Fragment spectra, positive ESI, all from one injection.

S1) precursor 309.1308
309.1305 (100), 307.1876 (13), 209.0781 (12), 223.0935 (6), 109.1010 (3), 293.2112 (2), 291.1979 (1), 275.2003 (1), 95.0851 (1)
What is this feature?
Likely formula C14H22O6 ([M+Na]+, ion C14H22NaO6+). Estimated probability 0.85. Eluted at 518 s.
Fragment ions: 95.0851 = C7H11+ | 109.1010 = C8H13+ | 209.0781 = C9H14NaO4+ | 223.0935 = C10H16NaO4+ | 309.1305 = C14H22NaO6+ precursor

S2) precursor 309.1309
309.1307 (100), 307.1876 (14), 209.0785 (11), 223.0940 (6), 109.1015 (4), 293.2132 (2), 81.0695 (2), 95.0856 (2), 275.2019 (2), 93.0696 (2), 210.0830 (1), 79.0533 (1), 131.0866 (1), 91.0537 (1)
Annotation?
Likely formula C14H22O6 ([M+Na]+, ion C14H22NaO6+). Estimated probability 0.85. Eluted at 519 s.
Fragment ions: 79.0533 = C6H7+ | 81.0695 = C6H9+ | 91.0537 = C7H7+ | 93.0696 = C7H9+ | 95.0856 = C7H11+ | 109.1015 = C8H13+ | 209.0785 = C9H14NaO4+ | 223.0940 = C10H16NaO4+ | 309.1307 = C14H22NaO6+ precursor

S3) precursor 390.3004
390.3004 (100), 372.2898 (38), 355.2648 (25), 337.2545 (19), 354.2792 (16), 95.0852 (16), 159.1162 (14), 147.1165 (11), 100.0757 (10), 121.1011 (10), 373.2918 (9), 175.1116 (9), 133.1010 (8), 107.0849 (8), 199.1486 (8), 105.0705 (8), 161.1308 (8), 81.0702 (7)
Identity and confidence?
Likely formula C24H39NO3 ([M+H]+, ion C24H40NO3+). Estimated probability 0.88. Eluted at 525 s.
Fragment ions: 81.0702 = C6H9+ | 95.0852 = C7H11+ | 100.0757 = C5H10NO+ | 105.0705 = C8H9+ | 107.0849 = C8H11+ | 121.1011 = C9H13+ | 133.1010 = C10H13+ | 147.1165 = C11H15+ | 159.1162 = C12H15+ | 175.1116 = C12H15O+ | 199.1486 = C15H19+ | 354.2792 = C24H36NO+ | 372.2898 = C24H38NO2+ | 390.3004 = C24H40NO3+ precursor
Structure candidates for C24H39NO3 [M+H]+, most likely first: CC(CCC(N)=O)C1CCC2C3C(=O)CC4CC(O)CCC4(C)C3CCC12C 0.13 | CC(CCC(N)=O)C1CCC2C3CC(=O)C4CC(O)CCC4(C)C3CCC12C (in silico) 0.11 | none of these 0.76

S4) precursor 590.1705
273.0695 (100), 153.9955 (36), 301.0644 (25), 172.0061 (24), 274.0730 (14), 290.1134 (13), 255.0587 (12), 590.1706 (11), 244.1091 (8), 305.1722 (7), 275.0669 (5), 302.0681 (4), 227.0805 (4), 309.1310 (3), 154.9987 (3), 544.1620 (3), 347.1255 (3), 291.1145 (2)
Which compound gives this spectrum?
Best ion formula, uncertain: C29H28N5O7S+. Estimated probability 0.61. Eluted at 530 s.
Fragment ions: 153.9955 = C6H4NO2S+ | 172.0061 = C6H6NO3S+ | 255.0587 = C14H11N2OS+ | 290.1134 = C14H16N3O4+ | 590.1706 = C29H28N5O7S+ precursor

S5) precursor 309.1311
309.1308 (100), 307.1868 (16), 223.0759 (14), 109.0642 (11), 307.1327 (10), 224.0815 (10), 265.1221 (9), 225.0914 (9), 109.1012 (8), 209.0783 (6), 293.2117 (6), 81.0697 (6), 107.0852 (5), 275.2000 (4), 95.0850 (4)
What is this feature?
Best ion formula, uncertain: C14H22NaO6+. This scan alone may not settle the call. Eluted at 532 s.

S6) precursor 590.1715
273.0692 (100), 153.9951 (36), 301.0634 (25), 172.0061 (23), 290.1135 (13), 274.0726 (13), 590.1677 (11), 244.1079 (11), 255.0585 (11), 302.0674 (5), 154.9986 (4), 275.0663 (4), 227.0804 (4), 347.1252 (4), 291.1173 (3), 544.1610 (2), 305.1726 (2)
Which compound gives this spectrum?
Best ion formula, uncertain: C29H28N5O7S+. Estimated probability 0.61. Eluted at 532 s.
Fragment ions: 153.9951 = C6H4NO2S+ | 172.0061 = C6H6NO3S+ | 244.1079 = C13H14N3O2+ | 255.0585 = C14H11N2OS+ | 290.1135 = C14H16N3O4+ | 590.1677 = C29H28N5O7S+ precursor

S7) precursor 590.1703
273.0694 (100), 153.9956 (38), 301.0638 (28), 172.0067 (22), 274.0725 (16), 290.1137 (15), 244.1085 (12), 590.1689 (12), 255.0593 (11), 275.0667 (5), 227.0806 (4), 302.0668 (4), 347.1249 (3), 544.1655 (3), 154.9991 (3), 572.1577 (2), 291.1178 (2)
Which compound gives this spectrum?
Best ion formula, uncertain: C29H28N5O7S+. Estimated probability 0.61. Eluted at 534 s.
Fragment ions: 153.9956 = C6H4NO2S+ | 172.0067 = C6H6NO3S+ | 255.0593 = C8H9N5O5+• | 290.1137 = C14H16N3O4+ | 590.1689 = C29H28N5O7S+ precursor

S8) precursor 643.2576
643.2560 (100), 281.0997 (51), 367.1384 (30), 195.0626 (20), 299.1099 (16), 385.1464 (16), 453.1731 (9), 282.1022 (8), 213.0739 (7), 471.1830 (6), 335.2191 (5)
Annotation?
Likely CC(O)CC(=O)OC(C)CC(=O)OC(C)CC(=O)OC(C)CC(=O)OC(C)CC(=O)OC(C)CC(=O)OC(C)CC(=O)O (C28H44O15, [M+Na]+). Estimated probability 0.80. Eluted at 545 s.
Fragment ions: 195.0626 = C8H12NaO4+ | 281.0997 = C12H18NaO6+ | 299.1099 = C12H20NaO7+ | 335.2191 = C18H32NaO4+ | 367.1384 = C18H23O8+ | 385.1464 = C16H26NaO9+ | 453.1731 = C20H30NaO10+ | 471.1830 = C20H32NaO11+ | 643.2560 = C28H44NaO15+ precursor
Structure candidates for C28H44O15 [M+Na]+, most likely first: CC(O)CC(=O)OC(C)CC(=O)OC(C)CC(=O)OC(C)CC(=O)OC(C)CC(=O)OC(C)CC(=O)OC(C)CC(=O)O 0.80 | none of these 0.20

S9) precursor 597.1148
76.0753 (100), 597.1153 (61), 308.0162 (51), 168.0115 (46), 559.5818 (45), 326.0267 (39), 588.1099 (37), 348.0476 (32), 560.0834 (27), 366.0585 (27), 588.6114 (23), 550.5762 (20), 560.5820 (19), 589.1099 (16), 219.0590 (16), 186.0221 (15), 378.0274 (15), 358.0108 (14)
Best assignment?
Low-mass fragments fit 76.0753 C3H10NO+. Eluted at 554 s.

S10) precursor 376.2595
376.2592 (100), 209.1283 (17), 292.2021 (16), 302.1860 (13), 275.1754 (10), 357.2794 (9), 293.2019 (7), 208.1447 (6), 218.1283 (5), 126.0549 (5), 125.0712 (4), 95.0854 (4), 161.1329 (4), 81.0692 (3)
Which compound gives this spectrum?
[M+H]+ of C21H33N3O3; best candidate, uncertain: CC(C)(C)C(=O)Nc1cc(NC(=O)C(C)(C)C)cc(NC(=O)C(C)(C)C)c1. Class: Benzene and substituted derivatives. Estimated probability 0.66. Eluted at 565 s.
Fragment ions: 81.0692 = C6H9+ | 95.0854 = C7H11+ | 125.0712 = C6H9N2O+ | 126.0549 = C6H8NO2+ | 161.1329 = C12H17+ | 208.1447 = C11H18N3O+ | 209.1283 = C11H17N2O2+ | 218.1283 = C12H16N3O+ | 275.1754 = C16H23N2O2+ | 292.2021 = C16H26N3O2+ | 302.1860 = C17H24N3O2+ | 376.2592 = C21H34N3O3+ precursor
Structure candidates for C21H33N3O3 [M+H]+, most likely first: CC(C)(C)C(=O)Nc1cc(NC(=O)C(C)(C)C)cc(NC(=O)C(C)(C)C)c1 0.66 | none of these 0.34

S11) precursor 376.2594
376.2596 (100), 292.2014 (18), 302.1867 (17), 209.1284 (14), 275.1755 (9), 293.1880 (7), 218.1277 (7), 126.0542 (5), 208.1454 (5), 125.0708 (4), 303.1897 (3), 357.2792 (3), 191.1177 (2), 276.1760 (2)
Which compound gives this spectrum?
Likely CC(C)(C)C(=O)Nc1cc(NC(=O)C(C)(C)C)cc(NC(=O)C(C)(C)C)c1 (C21H33N3O3, [M+H]+). Class: Benzene and substituted derivatives. Estimated probability 0.71. Eluted at 567 s.
Fragment ions: 125.0708 = C6H9N2O+ | 126.0542 = C6H8NO2+ | 191.1177 = C11H15N2O+ | 208.1454 = C13H20O2+• | 209.1284 = C11H17N2O2+ | 218.1277 = C12H16N3O+ | 275.1755 = C16H23N2O2+ | 292.2014 = C16H26N3O2+ | 293.1880 = C19H23N3+• | 302.1867 = C19H26O3+• | 376.2596 = C21H34N3O3+ precursor
Structure candidates for C21H33N3O3 [M+H]+, most likely first: CC(C)(C)C(=O)Nc1cc(NC(=O)C(C)(C)C)cc(NC(=O)C(C)(C)C)c1 0.71 | none of these 0.29

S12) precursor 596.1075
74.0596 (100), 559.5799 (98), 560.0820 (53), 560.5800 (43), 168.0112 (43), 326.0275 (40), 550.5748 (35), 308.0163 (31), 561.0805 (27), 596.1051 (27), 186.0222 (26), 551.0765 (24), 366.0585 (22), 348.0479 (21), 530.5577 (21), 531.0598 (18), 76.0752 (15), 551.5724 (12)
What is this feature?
Low-mass fragments fit 76.0752 C3H10NO+, 74.0596 C3H8NO+. Eluted at 568 s.

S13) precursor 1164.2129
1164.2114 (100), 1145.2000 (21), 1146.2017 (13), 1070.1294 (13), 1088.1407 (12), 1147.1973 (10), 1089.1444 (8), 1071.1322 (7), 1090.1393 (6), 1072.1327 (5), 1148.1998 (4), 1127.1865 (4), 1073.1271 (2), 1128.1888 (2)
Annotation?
Precursor loses H2O to 1146.2017, 2 H2O to 1128.1888. Eluted at 573 s.

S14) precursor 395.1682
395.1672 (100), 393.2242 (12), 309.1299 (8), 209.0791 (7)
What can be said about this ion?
Ion formula C18H28NaO8+; adduct and structure open. This scan alone may not settle the call. Eluted at 581 s.

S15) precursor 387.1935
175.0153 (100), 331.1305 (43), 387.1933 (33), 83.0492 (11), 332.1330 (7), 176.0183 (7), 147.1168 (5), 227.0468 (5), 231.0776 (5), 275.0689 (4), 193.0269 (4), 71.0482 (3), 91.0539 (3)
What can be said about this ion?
Formula candidates: C24H28NaO3+, score 0.12; C21H32KO4+, score 0.08. Precursor loses C4H8 to 331.1305. Low-mass fragments fit 83.0492 C5H7O+. Eluted at 596 s.

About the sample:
Mass spectrometer: impact II
Method: positive mode, impact II
Run type: blank
Data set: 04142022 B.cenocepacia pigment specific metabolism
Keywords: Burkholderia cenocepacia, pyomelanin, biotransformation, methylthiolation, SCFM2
